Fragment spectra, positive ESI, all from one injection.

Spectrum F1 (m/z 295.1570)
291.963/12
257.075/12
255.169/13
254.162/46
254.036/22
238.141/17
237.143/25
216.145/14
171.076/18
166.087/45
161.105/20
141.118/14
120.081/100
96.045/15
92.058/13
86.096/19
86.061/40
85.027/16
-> Low-mass fragments fit 120.081 C8H10N+, 86.096 C5H12N+, 86.061 C4H8NO+. Possible markers: 120.081 (phenylalanine immonium), 86.096 (leucine or isoleucine immonium). No confident formula. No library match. tR 2.3 min.

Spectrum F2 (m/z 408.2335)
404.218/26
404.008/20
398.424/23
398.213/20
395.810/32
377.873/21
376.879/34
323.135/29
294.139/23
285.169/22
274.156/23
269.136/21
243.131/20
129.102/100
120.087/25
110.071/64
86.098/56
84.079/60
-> Low-mass fragments fit 129.102 C6H13N2O+, 110.071 C5H8N3+. Possible markers: 110.071 (histidine immonium). No confident formula. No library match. tR 2.6 min.

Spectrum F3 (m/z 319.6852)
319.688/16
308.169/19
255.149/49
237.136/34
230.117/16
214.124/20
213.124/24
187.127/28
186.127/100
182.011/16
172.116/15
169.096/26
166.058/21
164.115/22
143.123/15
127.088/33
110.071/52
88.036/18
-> Low-mass fragments fit 110.071 C5H8N3+. Possible markers: 110.071 (histidine immonium). No confident formula. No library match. tR 2.7 min.

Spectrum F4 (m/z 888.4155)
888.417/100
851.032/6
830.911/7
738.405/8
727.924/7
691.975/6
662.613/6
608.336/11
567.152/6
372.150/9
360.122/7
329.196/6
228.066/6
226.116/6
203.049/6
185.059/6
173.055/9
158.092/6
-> Tentatively Propranolol glucuronide, CC(C)NCC(COc1cccc2ccccc12)OC1OC(C(=O)O)C(O)C(O)C1O or a related isomer (C22H29NO8, [2M+NH4]+). Another ion of the same compound would help confirm this. tR 3.1 min.

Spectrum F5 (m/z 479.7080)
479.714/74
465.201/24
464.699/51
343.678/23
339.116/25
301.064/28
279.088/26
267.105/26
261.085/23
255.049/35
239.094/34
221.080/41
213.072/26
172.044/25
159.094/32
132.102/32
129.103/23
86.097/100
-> Low-mass fragments fit 132.102 C6H14NO2+, 129.103 C6H13N2O+, 86.097 C5H12N+. Possible markers: 86.097 (leucine or isoleucine immonium). No confident formula. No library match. tR 3.4 min.

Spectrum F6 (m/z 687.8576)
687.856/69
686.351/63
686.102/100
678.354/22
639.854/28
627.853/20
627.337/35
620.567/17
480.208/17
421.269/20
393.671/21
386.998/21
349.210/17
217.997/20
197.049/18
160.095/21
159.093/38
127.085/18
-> Losses from the precursor: CH4S to 639.854. No confident formula. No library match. tR 3.9 min.

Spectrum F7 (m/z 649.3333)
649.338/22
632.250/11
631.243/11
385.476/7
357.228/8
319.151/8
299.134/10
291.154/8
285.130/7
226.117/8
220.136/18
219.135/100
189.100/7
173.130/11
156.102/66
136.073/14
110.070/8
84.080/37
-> Low-mass fragments fit 156.102 C8H14NO2+, 84.080 C5H10N+. Possible markers: 84.080 (lysine or pipecolate immonium). No confident formula. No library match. tR 5.3 min.

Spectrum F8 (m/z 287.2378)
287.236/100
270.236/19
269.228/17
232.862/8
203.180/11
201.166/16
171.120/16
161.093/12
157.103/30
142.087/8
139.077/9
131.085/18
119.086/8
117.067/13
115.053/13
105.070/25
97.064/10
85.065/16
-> Losses from the precursor: H2O to 269.228. Ion formula probably C20H31O+. tR 10.0 min.

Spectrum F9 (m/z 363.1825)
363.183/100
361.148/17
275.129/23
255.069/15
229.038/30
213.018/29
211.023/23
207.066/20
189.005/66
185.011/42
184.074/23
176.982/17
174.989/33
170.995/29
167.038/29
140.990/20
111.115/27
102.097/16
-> No confident formula. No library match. tR 10.4 min.

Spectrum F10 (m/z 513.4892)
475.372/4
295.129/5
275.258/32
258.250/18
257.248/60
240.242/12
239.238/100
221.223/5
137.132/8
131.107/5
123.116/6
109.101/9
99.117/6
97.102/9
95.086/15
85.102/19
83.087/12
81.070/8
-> Ion formula C32H65O4+; adduct and structure open. tR 10.6 min.

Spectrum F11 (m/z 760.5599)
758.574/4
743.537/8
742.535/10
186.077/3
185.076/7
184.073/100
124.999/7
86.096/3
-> Ion formula probably C40H79N3O8P+. tR 11.1 min.
Possible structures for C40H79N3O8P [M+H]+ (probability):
- CCCCCCCCCCCCCCCC(=O)OCC(COP(=O)(O)OCC[N+](C)(C)C)OC(=O)CCCCCCCCCCC1(CCCC)N=N1 (0.13)
- CCCCCCCCCCCCCC(=O)OCC(COP(=O)(O)OCC[N+](C)(C)C)OC(=O)CCCCC1(CCCCCCCCCCCC)N=N1 (0.06)
- CCCCCCCCCCCCCCCC(=O)OCC(COP(=O)(O)OCC[N+](C)(C)C)OC(=O)CCCCC1(CCCCCCCCCC)N=N1 (0.05)
- CCCCCCCCCCCCCC(=O)OCC(COP(=O)(O)OCC[N+](C)(C)C)OC(=O)CCCCCCCCCCCCC1(CCCC)N=N1 (0.05)
- other (0.71)

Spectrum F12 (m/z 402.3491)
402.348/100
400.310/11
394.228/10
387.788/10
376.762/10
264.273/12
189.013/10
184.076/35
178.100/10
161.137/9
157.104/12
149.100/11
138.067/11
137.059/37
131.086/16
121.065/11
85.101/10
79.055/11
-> Low-mass fragments fit 121.065 C8H9O+, 85.101 C6H13+. No confident formula. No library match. tR 13.0 min.

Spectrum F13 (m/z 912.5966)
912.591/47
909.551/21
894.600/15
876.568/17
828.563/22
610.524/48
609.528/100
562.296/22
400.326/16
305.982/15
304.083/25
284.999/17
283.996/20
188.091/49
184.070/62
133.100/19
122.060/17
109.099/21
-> Ion formula probably C49H87NO12P+. Another ion of the same compound would help confirm this. tR 13.0 min.

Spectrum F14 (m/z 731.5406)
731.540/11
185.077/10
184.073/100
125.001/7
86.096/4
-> Likely the lipid PC 32:2 (C40H76NO8P, [M+H]+). The selected precursor is its M+1 isotope peak. tR 13.2 min.

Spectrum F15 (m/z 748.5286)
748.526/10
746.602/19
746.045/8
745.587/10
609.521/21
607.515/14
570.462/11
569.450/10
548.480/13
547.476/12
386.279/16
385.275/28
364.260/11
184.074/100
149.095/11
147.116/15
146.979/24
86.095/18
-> Ion formula probably C43H75NO7P+. Class: Glycerophospholipids. tR 14.0 min.

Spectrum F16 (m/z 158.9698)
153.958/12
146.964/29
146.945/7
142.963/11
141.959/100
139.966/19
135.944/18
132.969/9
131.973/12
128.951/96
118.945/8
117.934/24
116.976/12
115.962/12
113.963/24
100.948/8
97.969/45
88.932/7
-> Reads as inorganic or metal-containing ion. tR 15.0 min.

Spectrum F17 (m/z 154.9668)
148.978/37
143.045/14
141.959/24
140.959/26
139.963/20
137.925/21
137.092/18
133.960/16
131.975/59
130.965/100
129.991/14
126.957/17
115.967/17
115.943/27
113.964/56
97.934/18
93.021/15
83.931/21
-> Reads as inorganic or metal-containing ion. tR 15.0 min.

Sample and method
Organism: Homo sapiens
Instrument: maXis 4G
Preparation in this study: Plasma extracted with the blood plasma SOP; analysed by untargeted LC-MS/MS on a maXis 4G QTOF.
Clinical group: healthy
Material: blood plasma
Data set: Nobel twin study blood plasma
